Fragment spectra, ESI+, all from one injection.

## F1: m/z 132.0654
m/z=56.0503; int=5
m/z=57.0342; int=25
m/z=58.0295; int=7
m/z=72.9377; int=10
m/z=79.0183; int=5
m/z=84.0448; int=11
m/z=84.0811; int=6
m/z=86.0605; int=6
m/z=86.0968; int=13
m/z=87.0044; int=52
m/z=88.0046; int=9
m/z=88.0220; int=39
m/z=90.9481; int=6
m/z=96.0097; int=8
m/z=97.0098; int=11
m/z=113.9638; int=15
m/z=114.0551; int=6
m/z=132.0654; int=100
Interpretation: Fragments with one fitting formula: 114.0551 C5H8NO2+, 86.0605 C4H8NO+, 84.0811 C5H10N+, 84.0448 C4H6NO+, 58.0295 C2H4NO+. Often a marker: 84.0448 (glutamate or glutamine fragment); isomers are possible. Elutes at 3.2 min.

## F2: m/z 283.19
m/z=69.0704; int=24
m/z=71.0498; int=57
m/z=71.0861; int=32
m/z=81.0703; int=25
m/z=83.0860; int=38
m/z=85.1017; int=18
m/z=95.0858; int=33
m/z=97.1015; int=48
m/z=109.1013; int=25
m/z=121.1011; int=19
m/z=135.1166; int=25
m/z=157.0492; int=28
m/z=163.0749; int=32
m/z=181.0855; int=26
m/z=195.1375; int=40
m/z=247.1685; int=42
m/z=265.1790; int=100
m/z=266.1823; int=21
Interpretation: Fragments with one fitting formula: 121.1011 C9H13+, 109.1013 C8H13+, 97.1015 C7H13+, 95.0858 C7H11+, 85.1017 C6H13+, 83.0860 C6H11+, 81.0703 C6H9+, 71.0861 C5H11+, 71.0498 C4H7O+, 69.0704 C5H9+. Elutes at 3.2 min.

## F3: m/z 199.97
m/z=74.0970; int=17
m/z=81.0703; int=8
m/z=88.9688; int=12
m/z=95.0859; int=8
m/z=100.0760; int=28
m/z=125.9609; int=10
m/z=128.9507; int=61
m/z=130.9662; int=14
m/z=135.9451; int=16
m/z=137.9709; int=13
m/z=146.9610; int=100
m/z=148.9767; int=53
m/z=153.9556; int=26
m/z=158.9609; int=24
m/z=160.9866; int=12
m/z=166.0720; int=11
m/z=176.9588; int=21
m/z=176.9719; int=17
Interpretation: Reads as inorganic or metal-containing ion. Confidence 0.80. Elutes at 3.2 min.

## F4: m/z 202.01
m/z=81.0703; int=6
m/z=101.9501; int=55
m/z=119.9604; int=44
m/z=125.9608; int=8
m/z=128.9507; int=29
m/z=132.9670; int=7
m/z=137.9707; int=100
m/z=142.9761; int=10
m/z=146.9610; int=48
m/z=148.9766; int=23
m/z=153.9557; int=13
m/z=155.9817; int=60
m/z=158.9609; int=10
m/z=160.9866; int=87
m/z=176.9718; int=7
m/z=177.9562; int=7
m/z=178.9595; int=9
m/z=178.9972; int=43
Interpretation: Reads as inorganic or metal-containing ion. Confidence 0.80. Elutes at 3.2 min.

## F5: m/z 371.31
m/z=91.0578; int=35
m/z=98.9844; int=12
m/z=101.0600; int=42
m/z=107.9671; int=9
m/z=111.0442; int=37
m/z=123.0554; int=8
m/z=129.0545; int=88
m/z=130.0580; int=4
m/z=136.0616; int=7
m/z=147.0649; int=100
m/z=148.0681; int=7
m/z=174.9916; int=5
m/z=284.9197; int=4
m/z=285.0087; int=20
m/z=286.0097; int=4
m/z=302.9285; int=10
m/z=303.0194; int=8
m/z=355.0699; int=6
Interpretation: Fragments with one fitting formula: 129.0545 C6H9O3+, 123.0554 C6H7N2O+, 111.0442 C6H7O2+, 101.0600 C5H9O2+. Elutes at 3.2 min.

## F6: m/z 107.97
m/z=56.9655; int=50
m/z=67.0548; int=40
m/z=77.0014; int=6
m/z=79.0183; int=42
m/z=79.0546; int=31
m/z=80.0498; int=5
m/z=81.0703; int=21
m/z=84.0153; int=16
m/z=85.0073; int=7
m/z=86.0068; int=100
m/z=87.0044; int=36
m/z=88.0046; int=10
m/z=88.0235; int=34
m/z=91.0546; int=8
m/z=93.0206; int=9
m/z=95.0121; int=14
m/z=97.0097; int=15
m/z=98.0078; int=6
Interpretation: Not annotated. Elutes at 3.2 min.

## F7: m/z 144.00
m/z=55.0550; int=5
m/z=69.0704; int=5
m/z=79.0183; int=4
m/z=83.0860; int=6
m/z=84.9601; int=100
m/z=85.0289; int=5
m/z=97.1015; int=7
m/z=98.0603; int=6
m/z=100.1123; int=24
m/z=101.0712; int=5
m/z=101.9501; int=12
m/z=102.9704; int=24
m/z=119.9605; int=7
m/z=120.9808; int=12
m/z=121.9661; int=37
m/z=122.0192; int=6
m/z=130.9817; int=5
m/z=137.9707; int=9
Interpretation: Not annotated. Elutes at 3.2 min.

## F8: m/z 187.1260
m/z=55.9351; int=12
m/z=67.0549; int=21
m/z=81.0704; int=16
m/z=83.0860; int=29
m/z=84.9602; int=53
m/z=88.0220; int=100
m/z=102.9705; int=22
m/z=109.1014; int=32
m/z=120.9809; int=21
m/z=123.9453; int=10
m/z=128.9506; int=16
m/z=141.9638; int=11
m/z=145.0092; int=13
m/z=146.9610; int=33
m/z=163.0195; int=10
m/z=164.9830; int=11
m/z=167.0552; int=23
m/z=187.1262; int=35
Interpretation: Fragments with one fitting formula: 109.1014 C8H13+, 83.0860 C6H11+, 81.0704 C6H9+, 67.0549 C5H7+. Elutes at 3.2 min.

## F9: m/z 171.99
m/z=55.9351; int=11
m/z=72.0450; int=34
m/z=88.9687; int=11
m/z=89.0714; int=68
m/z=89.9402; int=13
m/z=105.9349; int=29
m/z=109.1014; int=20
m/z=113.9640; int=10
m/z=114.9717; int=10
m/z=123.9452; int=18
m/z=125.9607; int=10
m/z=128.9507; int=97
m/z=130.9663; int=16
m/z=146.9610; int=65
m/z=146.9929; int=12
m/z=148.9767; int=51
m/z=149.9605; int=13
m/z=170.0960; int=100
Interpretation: Reads as inorganic or metal-containing ion. Confidence 0.80. Elutes at 3.2 min.

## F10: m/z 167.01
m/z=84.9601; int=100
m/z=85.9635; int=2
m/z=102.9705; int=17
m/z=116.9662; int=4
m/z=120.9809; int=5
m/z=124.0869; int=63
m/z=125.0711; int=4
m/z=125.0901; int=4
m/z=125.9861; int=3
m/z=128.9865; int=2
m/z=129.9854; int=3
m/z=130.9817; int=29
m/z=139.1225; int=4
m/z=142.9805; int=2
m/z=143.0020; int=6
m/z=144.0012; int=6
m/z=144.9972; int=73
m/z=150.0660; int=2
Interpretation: Reads as inorganic or metal-containing ion. Confidence 0.80. Elutes at 3.3 min.

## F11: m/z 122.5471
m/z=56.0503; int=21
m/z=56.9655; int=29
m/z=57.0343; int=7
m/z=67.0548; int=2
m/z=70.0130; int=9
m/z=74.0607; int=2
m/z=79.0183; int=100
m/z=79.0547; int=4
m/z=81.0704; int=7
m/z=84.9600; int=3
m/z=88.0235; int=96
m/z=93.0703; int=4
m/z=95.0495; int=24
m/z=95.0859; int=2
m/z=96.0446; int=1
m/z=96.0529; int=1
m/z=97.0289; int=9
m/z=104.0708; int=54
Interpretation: No confident match or formula. Elutes at 3.3 min.

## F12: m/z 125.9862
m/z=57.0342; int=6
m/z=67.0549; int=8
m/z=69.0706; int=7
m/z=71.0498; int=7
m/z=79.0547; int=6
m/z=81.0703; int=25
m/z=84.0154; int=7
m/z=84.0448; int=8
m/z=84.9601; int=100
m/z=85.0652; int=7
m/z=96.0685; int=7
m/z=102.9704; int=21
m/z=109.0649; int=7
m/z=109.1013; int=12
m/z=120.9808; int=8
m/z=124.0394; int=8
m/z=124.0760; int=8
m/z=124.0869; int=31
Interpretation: No confident match or formula. Elutes at 3.3 min.

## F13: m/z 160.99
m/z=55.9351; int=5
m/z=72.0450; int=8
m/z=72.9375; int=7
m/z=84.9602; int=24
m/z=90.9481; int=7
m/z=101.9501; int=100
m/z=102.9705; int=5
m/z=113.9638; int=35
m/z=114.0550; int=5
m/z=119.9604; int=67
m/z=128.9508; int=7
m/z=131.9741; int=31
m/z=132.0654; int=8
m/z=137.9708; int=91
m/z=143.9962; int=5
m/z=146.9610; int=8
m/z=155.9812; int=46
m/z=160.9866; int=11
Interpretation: Reads as inorganic or metal-containing ion. Confidence 0.80. Elutes at 3.3 min.

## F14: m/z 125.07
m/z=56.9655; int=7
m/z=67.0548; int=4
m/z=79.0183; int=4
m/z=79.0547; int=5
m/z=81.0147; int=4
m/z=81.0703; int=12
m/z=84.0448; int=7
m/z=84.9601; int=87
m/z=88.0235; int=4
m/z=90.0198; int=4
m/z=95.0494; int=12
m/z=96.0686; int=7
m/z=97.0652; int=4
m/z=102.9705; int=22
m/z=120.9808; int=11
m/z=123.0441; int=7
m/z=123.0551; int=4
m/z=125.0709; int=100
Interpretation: Fragments with one fitting formula: 97.0652 C6H9O+, 95.0494 C6H7O+, 84.0448 C4H6NO+, 81.0703 C6H9+, 79.0547 C6H7+, 79.0183 C5H3O+, 67.0548 C5H7+. Elutes at 3.3 min.

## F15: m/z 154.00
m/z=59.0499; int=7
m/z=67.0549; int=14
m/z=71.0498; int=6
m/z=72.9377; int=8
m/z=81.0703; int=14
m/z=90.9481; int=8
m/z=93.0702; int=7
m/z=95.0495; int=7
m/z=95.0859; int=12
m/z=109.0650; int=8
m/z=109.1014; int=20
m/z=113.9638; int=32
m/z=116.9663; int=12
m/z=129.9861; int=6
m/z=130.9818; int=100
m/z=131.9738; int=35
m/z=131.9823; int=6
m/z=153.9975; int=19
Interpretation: Reads as inorganic or metal-containing ion. Confidence 0.80. Elutes at 3.3 min.

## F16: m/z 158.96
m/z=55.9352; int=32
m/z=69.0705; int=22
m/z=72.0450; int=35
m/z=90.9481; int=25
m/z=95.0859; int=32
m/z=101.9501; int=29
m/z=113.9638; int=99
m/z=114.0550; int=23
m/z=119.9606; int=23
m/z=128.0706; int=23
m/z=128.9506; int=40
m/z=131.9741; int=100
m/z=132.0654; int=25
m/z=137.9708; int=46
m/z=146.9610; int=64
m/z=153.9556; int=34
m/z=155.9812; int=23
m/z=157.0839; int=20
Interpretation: Reads as inorganic or metal-containing ion. Confidence 0.80. Elutes at 3.3 min.

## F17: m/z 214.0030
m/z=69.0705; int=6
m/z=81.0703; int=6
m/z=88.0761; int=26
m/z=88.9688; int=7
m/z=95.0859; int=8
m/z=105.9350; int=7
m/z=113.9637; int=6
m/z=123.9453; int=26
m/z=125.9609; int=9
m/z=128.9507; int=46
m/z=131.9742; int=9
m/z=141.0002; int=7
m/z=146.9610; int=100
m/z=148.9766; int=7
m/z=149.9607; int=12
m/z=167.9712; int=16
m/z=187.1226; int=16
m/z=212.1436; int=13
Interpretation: Reads as inorganic or metal-containing ion. Confidence 0.80. Elutes at 3.3 min.

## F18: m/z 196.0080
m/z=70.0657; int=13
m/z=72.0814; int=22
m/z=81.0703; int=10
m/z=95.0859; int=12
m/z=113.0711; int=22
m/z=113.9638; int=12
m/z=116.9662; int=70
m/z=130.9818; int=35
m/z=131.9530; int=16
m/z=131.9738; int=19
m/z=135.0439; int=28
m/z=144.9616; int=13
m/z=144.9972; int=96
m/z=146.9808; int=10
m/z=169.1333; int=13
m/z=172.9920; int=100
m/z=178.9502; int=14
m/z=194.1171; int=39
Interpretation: Unassigned. Elutes at 3.3 min.

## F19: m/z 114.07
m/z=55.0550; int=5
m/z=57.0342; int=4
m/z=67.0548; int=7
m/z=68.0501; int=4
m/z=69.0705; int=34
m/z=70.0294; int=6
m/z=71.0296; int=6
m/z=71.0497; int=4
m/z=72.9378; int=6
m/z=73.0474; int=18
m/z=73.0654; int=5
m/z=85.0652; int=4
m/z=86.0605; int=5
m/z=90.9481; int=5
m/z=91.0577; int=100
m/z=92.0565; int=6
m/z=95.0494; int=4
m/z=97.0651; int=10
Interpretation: Fragments with one fitting formula: 73.0654 C4H9O+, 69.0705 C5H9+, 67.0548 C5H7+. Elutes at 3.3 min.

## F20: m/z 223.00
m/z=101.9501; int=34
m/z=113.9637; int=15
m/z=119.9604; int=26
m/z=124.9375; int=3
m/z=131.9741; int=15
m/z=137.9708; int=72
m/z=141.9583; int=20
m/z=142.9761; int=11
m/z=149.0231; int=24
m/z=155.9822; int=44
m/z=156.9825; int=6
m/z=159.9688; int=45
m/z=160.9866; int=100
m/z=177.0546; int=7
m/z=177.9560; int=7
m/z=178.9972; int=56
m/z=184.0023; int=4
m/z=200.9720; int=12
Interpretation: Reads as inorganic or metal-containing ion. Confidence 0.65. Elutes at 3.3 min.

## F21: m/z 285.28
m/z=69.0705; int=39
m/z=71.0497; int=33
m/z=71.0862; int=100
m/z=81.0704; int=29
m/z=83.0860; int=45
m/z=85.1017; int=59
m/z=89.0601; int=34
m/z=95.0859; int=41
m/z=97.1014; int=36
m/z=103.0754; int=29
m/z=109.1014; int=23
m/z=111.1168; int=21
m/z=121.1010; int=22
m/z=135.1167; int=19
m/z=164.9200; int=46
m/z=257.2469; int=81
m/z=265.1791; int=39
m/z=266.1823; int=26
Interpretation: Fragments with one fitting formula: 111.1168 C8H15+, 103.0754 C5H11O2+, 97.1014 C7H13+, 89.0601 C4H9O2+, 85.1017 C6H13+, 83.0860 C6H11+, 81.0704 C6H9+, 71.0862 C5H11+, 71.0497 C4H7O+, 69.0705 C5H9+. Often a marker: 89.0601 (polyethylene glycol unit); isomers are possible. Elutes at 3.3 min.

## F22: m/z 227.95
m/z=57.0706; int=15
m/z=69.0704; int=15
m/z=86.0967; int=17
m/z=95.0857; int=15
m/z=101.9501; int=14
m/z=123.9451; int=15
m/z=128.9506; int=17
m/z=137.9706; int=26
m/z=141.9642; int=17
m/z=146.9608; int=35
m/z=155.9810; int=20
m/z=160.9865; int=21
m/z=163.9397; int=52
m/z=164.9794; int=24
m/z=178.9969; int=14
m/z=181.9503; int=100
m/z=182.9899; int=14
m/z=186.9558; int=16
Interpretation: No annotation. Elutes at 3.3 min.

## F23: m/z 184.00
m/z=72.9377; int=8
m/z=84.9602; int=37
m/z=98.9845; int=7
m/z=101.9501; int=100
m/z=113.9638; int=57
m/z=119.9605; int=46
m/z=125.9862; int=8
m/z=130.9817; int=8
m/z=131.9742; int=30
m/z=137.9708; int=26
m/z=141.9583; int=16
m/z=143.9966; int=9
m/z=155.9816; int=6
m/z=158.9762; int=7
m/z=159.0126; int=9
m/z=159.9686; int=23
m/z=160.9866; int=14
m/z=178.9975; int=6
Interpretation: Reads as inorganic or metal-containing ion. Confidence 0.80. Elutes at 3.3 min.

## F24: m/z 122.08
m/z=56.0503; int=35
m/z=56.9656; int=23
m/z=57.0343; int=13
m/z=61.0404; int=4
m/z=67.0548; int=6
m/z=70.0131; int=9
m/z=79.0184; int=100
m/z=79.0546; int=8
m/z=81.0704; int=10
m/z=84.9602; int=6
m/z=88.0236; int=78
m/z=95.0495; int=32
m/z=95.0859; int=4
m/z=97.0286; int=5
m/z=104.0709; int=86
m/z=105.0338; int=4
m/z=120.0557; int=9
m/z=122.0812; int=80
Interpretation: Fragments with one fitting formula: 104.0709 C4H10NO2+. Elutes at 3.3 min.

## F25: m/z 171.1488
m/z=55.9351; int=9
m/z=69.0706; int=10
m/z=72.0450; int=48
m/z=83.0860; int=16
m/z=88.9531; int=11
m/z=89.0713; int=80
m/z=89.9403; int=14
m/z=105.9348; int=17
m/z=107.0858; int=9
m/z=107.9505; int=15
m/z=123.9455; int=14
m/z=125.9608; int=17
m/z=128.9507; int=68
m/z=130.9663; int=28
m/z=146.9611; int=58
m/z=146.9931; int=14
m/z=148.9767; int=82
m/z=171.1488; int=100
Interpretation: Fragments with one fitting formula: 89.0713 C3H9N2O+, 83.0860 C6H11+, 72.0450 C3H6NO+, 69.0706 C5H9+. Elutes at 3.3 min.

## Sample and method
Sample origin: Nostoc punctiforme
Acquired on: Q Exactive
Preparation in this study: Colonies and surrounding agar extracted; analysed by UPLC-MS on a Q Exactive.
Sample: extract: colony and surrounding agar; strain: ATCC 29133 (PCC 73102); genotype: pks2 knockout; medium: BG11 agar (with nitrogen)
Dataset: Nostoc punctiforme ATCC 29133
Accession: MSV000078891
